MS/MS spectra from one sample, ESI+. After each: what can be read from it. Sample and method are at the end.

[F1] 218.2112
(59.0491, 8) [C3H7O+ (loss of C9H21NO)]
(88.0752, 18) [C4H10NO+ (loss of C8H18O)]
(106.0868, 11) [C4H12NO2+ (loss of C8H16)]
(129.0652, 16)
(158.1037, 4)
(189.9883, 7)
(200.1927, 6)
(218.2119, 100) [C12H28NO2+ precursor]
Result: Best ion formula, uncertain: C12H28NO2+. Retention time: 83 s.
Possible structures for C12H24O2 [M+NH4]+ (probability): Dodecanoic acid, CCCCCCCCCCCC(=O)O 0.30 | Methyl undecanoate, CCCCCCCCCCC(=O)OC 0.05 | other 0.65

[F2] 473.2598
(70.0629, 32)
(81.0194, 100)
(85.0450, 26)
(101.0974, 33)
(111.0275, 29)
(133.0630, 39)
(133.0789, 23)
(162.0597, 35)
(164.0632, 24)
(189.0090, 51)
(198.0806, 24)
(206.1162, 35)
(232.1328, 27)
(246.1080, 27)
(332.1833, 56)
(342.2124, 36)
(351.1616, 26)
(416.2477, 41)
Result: Small ions: 101.0974 C6H13O+. Retention time: 84 s.

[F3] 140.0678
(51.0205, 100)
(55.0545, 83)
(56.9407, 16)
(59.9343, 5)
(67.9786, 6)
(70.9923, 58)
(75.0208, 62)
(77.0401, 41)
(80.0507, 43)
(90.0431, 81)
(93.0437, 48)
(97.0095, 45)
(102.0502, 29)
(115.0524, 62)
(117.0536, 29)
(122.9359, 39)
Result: Ion formula C5H11NNaO2+; adduct and structure open. This scan alone may not settle the call. Retention time: 85 s.

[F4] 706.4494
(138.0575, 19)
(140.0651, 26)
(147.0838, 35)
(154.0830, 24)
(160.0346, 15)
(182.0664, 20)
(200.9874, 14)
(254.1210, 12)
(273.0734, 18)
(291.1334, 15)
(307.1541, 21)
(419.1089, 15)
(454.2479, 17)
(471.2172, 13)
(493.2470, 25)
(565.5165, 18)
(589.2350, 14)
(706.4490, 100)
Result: Best ion formula, uncertain: C39H64NO10+. This scan alone may not settle the call. Retention time: 88 s.

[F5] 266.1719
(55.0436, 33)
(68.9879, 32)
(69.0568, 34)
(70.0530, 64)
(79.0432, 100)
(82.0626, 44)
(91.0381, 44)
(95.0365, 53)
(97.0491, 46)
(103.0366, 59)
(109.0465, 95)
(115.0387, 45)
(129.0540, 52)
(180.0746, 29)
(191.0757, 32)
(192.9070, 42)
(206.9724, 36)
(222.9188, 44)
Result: Best ion formula, uncertain: C15H24NO3+. This scan alone may not settle the call. Much of the strong signal is not assigned to this ion. Retention time: 89 s.

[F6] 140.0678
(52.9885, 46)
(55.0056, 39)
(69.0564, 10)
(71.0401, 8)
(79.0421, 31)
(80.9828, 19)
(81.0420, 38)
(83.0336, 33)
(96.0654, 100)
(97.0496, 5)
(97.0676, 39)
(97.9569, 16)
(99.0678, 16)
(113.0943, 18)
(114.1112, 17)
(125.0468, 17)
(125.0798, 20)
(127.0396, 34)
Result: Ion formula C5H11NNaO2+; adduct and structure open. This scan alone may not settle the call. Retention time: 89 s.

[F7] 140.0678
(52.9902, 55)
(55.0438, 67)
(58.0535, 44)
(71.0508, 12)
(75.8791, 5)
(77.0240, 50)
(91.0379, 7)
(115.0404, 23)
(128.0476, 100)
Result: Ion formula C5H11NNaO2+; adduct and structure open. This scan alone may not settle the call. Much of the strong signal is not assigned to this ion. Retention time: 90 s.

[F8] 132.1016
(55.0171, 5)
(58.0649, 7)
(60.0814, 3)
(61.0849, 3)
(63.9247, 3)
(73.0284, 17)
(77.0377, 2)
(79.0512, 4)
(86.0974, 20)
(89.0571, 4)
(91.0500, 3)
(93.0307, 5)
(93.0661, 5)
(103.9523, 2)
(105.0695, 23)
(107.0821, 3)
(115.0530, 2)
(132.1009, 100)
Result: Likely formula C6H13NO2 ([M+H]+, ion C6H14NO2+). Retention time: 91 s.

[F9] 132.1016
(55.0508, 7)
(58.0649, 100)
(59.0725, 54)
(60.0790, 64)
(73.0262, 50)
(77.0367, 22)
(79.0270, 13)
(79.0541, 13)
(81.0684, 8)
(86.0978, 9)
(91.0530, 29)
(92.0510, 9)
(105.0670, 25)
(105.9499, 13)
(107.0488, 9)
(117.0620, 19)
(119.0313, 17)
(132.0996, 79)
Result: Small ions: 60.0790 C3H10N+, 58.0649 C3H8N+. Candidate ion formulas, none certain: C6H14NO2+ 0.32. Retention time: 91 s.

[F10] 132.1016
(51.0243, 10) [C4H3+ (loss of C2H11NO2)]
(53.0379, 6) [C4H5+ (loss of C2H9NO2)]
(58.0640, 100) [C3H8N+ (loss of C3H6O2)]
(59.0726, 8)
(60.0790, 4)
(63.0195, 6)
(65.0386, 7) [C5H5+ (loss of CH9NO2)]
(77.0400, 20)
(78.0420, 12)
(89.0420, 3)
(90.0383, 4)
(90.9047, 4)
(91.0535, 11)
(95.0486, 2)
(100.9360, 2)
Result: Likely formula C6H13NO2 ([M+H]+, ion C6H14NO2+). This scan alone may not settle the call. Retention time: 91 s.

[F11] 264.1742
(179.0834, 11) [C14H11+ (loss of C5H11N)]
(180.0900, 2)
(247.1448, 1) [C19H19+ (loss of NH3)]
(264.1737, 100) [C19H22N+ precursor]
Result: Best ion formula, uncertain: C19H22N+. Retention time: 94 s.

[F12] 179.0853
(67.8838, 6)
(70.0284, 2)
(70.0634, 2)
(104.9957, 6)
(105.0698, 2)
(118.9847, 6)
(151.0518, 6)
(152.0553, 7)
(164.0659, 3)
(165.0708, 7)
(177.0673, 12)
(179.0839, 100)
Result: No confident match or formula. Retention time: 94 s.

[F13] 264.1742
(55.0561, 9)
(65.0378, 10) [C5H5+ (loss of C14H17N)]
(69.0692, 7) [C5H9+ (loss of C14H13N)]
(81.9479, 10)
(86.0952, 27) [C5H12N+ (loss of C14H10)]
(115.0541, 4) [C9H7+ (loss of C10H15N)]
(120.0773, 7)
(143.0819, 6)
(151.0534, 9) [C12H7+ (loss of C7H15N)]
(152.0620, 3)
(161.0794, 6)
(177.0721, 11)
(178.0770, 99)
(179.0835, 100) [C14H11+ (loss of C5H11N)]
(180.0852, 29)
(192.9827, 4)
(193.0710, 5)
(210.9995, 3)
Result: Best ion formula, uncertain: C19H22N+. This scan alone may not settle the call. Retention time: 95 s.
Possible structures for C19H21N [M+H]+ (probability): demethylmaprotiline, NCCCC12CCC(c3ccccc31)c1ccccc12 0.23 | other 0.77

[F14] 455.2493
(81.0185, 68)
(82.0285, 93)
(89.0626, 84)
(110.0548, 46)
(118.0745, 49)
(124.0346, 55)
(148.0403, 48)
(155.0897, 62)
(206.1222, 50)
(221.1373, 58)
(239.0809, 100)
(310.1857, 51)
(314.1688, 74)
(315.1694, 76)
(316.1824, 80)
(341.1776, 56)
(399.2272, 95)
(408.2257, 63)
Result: No annotation. Retention time: 96 s.

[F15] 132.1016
(51.0233, 5) [C4H3+ (loss of C2H11NO2)]
(53.0142, 19)
(53.0390, 13) [C4H5+ (loss of C2H9NO2)]
(58.0649, 100) [C3H8N+ (loss of C3H6O2)]
(63.0250, 4)
(64.9261, 6)
(65.0118, 4)
(65.0360, 8)
(77.0381, 41)
(78.0458, 4)
(86.0972, 4) [C5H12N+ (loss of CH2O2)]
(91.0544, 28)
(104.0553, 10)
(104.8893, 4)
(105.0664, 4)
(115.0510, 6)
(117.0703, 15)
(127.0526, 6)
Result: Ion formula C6H14NO2+; adduct and structure open. This scan alone may not settle the call. Retention time: 98 s.

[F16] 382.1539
(57.0189, 8)
(59.0489, 14) [C3H7O+]
(69.0696, 19) [C5H9+]
(85.0267, 6)
(105.0701, 6) [C8H9+]
(107.0823, 3)
(134.0447, 4)
(156.9549, 4)
(178.1512, 6)
(179.0839, 3)
(182.0488, 100)
(184.0438, 4) [C8H10NO2S+ (loss of C8H14N4O2)]
(194.0517, 12)
(195.0512, 16) [C7H7N4O3+ (loss of C9H17NOS)]
(196.0486, 7)
(250.1003, 3)
(262.1294, 3)
(277.1576, 4)
Result: Likely formula C16H23N5O4S ([M+H]+, ion C16H24N5O4S+). Likely class: Purine nucleosides. Retention time: 99 s.
Possible structures for C16H23N5O4S [M+H]+ (probability): CSc1nc(NCC=C(C)C)c2ncn(C3OC(CO)C(O)C3O)c2n1 0.44 | C=C(C)CCOCC1OC(n2cnc3c(N)nc(SC)nc32)C(O)C1O 0.12 | C=C(C)CCNc1nc(SC)nc2c1ncn2C1OC(CO)C(O)C1O 0.03 | other 0.41

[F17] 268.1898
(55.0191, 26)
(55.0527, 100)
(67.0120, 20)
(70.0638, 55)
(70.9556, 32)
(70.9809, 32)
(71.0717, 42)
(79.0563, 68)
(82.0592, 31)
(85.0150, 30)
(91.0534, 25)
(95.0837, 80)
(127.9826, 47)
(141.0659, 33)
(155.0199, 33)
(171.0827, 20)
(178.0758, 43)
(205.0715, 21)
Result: Likely formula C15H25NO3 ([M+H]+, ion C15H26NO3+). Much of the strong signal is not assigned to this ion. Retention time: 99 s.

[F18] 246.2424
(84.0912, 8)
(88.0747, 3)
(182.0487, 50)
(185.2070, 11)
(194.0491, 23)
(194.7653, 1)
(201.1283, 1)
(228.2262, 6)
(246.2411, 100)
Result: Best ion formula, uncertain: C14H32NO2+. This scan alone may not settle the call. Retention time: 102 s.

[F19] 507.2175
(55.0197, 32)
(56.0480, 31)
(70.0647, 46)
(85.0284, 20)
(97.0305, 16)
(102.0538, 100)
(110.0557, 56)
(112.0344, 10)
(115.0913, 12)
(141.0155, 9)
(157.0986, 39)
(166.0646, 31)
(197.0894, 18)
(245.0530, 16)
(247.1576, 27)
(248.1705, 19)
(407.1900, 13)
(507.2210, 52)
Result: Small ions: 102.0538 C4H8NO2+, 85.0284 C4H5O2+, 70.0647 C4H8N+, 56.0480 C3H6N+. Possible markers: 70.0647 (proline immonium). Retention time: 104 s.

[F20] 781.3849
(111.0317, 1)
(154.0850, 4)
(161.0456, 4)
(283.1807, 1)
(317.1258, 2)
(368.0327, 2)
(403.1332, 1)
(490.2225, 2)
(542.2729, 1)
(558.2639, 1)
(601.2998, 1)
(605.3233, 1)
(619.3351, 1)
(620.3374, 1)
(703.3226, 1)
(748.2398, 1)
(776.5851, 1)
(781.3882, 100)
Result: Best ion formula, uncertain: C36H61O18+. This ion alone may not settle the call. Retention time: 104 s.

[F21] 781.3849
(140.0674, 2)
(154.0850, 1)
(157.1175, 2)
(170.0763, 3)
(244.0912, 2)
(309.2008, 2)
(329.2260, 2) [C25H29+]
(334.1255, 2)
(365.1451, 1) [C15H25O10+]
(406.1801, 3)
(530.2720, 2)
(542.7022, 2)
(601.2842, 1) [C29H45O13+ (loss of C7H16O5)]
(619.3274, 7) [C30H51O13+ (loss of C6H10O5)]
(621.3400, 2) [C30H53O13+ (loss of C6H8O5)]
(689.3302, 1) [C33H53O15+ (loss of C3H8O3)]
(718.2766, 2)
(781.3865, 100) [C36H61O18+ precursor]
Result: Best ion formula, uncertain: C36H61O18+. This ion alone may not settle the call. Retention time: 104 s.

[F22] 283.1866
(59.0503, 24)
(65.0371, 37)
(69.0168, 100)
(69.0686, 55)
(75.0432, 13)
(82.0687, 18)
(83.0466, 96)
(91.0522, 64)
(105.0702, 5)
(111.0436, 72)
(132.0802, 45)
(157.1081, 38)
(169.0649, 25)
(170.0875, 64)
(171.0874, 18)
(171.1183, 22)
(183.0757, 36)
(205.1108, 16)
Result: Small ions: 105.0702 C8H9+, 75.0432 C3H7O2+, 69.0686 C5H9+, 59.0503 C3H7O+. Retention time: 105 s.

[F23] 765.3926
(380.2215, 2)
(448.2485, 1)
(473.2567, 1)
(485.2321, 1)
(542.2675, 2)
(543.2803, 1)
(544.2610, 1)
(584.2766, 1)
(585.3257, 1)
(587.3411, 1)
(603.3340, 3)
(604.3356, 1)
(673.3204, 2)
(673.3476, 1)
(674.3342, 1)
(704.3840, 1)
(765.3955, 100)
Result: Mass differences fit C3H9NO2 to 674.3342, C6H12O6 to 585.3257. Retention time: 106 s.

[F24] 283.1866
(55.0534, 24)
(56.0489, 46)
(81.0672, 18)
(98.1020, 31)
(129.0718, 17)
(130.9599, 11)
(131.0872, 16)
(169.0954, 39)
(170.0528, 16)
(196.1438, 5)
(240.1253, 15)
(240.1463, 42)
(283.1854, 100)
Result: Small ions: 56.0489 C3H6N+, 55.0534 C4H7+. Retention time: 106 s.

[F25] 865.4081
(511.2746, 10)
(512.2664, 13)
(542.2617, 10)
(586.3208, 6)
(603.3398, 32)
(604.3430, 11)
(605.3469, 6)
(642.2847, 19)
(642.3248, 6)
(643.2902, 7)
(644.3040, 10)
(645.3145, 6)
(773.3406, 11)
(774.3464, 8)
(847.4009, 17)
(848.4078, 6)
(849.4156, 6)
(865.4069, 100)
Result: Mass differences fit H2O to 847.4009, C3H9NO2 to 774.3464. Retention time: 111 s.

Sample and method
Sample origin: Antarctic bacteria
Acquired on: Agilent QTOF
Treatment: sodium nitroprusside (SNP)
Medium: SCA
Project: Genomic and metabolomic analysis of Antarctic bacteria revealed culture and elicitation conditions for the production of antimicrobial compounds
Keywords: Metabolome, Antarctic, Bacteria
Repository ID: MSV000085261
